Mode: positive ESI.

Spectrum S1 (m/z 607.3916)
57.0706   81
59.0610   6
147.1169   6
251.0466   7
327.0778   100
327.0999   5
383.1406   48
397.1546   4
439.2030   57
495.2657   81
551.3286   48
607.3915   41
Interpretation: Assigned ions: 147.1169 C11H15+, 57.0706 C4H9+. C38H56O4P+; most likely C38H55O4P as [M+H]+. No structure assigned. Energy setting: 30.

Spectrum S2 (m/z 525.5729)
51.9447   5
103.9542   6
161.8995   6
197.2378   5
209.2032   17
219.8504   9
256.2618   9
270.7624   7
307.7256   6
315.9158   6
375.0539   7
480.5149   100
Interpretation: Likely inorganic or metal-containing ion. Confidence 0.65. Energy setting: 30.

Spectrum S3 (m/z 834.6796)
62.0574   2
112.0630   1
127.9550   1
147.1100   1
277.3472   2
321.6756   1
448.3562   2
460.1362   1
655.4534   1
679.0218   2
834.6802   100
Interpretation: The ion is C48H93NNaO8+. Another ion of the same compound would help confirm this. Energy setting: 30.

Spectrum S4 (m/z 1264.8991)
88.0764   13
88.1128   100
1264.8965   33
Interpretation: By mass alone: 88.1128 C5H14N+, 88.0764 C4H10NO+. Energy setting: 30.

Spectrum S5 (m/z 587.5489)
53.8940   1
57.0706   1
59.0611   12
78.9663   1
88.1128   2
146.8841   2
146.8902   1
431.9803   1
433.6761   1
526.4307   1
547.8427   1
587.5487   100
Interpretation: By mass alone: 88.1128 C5H14N+, 59.0611 C2H7N2+. Energy setting: 30.

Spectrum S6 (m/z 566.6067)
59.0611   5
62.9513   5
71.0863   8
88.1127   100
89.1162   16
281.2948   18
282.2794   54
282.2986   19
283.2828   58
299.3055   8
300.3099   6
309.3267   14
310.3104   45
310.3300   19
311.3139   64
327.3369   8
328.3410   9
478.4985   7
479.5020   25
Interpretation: The ion is C37H77N2O+. What was isolated is the M+1 isotope of that ion. Energy setting: 30.

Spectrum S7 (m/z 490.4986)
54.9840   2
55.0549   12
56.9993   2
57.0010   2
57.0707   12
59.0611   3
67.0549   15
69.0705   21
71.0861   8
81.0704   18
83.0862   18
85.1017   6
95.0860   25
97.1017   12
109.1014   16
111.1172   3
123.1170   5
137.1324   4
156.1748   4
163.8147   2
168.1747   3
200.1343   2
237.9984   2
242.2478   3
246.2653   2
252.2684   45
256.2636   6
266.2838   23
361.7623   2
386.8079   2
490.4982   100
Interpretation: The ion is C33H64NO+. Confidence 0.93. Energy setting: 30.

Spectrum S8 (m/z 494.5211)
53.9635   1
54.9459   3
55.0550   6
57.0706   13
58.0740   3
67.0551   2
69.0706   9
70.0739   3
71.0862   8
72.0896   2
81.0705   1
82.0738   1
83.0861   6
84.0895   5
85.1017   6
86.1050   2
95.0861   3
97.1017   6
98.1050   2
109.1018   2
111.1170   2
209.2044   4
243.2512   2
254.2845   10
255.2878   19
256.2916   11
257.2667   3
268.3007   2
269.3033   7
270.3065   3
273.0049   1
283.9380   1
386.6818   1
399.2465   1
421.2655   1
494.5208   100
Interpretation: By mass alone: 97.1017 C7H13+, 85.1017 C6H13+, 83.0861 C6H11+, 71.0862 C5H11+, 69.0706 C5H9+. Energy setting: 30.

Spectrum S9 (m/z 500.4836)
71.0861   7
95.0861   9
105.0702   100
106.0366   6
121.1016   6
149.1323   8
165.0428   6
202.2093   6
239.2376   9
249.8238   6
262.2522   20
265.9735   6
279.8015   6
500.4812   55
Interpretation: Candidate ion formulas, none certain: C34H62NO+ (score 0.68, explains 49%). The first would be C34H61NO as [M+H]+. Under C34H62NO+: assigned ions: 239.2376 C16H31O+, 149.1323 C11H17+, 105.0702 C8H9+, 95.0861 C7H11+. Energy setting: 30.

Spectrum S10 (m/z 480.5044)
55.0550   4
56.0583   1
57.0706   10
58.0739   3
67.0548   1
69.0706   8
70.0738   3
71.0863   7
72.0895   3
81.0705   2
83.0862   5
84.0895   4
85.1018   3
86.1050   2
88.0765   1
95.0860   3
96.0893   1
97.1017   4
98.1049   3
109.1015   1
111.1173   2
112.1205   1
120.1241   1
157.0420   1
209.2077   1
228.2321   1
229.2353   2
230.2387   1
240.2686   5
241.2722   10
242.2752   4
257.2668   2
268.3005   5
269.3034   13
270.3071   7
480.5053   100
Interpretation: By mass alone: 97.1017 C7H13+, 85.1018 C6H13+, 83.0862 C6H11+, 71.0863 C5H11+, 69.0706 C5H9+. Energy setting: 30.

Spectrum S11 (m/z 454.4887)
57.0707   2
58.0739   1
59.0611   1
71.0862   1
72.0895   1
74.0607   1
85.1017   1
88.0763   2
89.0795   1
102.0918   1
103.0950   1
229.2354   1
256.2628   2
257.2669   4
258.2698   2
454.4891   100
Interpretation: By mass alone: 102.0918 C5H12NO+, 88.0763 C4H10NO+, 85.1017 C6H13+, 71.0862 C5H11+, 59.0611 C2H7N2+. Energy setting: 30.

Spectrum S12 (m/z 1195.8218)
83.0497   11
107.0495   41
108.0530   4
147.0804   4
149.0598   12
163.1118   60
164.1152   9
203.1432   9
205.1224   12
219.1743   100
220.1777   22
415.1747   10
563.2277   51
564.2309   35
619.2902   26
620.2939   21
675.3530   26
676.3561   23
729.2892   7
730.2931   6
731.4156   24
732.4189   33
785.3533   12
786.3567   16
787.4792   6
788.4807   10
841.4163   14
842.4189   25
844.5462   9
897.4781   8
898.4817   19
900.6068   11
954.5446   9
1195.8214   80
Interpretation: By mass alone: 107.0495 C7H7O+, 83.0497 C5H7O+. Energy setting: 30.

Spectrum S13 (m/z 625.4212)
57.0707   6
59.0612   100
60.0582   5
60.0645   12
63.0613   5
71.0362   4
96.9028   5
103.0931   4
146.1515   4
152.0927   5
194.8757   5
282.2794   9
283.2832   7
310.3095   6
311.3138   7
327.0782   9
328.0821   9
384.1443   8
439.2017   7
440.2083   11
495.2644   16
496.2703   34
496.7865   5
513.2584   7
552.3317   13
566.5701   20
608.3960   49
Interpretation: Ion formula probably C37H57N2O6+. Confidence 0.53. Energy setting: 30.

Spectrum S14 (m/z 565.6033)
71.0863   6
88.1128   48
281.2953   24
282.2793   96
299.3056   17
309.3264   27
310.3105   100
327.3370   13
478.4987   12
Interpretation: C37H77N2O+; most likely C37H76N2O as [M+H]+. No structure assigned. Confidence 0.93. Energy setting: 30.

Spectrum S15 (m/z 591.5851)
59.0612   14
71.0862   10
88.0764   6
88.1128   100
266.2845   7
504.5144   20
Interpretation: By mass alone: 88.1128 C5H14N+, 88.0764 C4H10NO+, 71.0862 C5H11+. Energy setting: 30.

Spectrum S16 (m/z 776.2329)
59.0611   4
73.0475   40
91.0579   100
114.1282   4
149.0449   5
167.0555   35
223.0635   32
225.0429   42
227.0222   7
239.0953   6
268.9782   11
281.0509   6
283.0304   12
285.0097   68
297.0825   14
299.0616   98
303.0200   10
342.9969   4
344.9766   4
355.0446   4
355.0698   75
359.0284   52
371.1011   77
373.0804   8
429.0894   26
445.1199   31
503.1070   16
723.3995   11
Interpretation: Likely siloxane background ion. Confidence 0.95. Energy setting: 30.
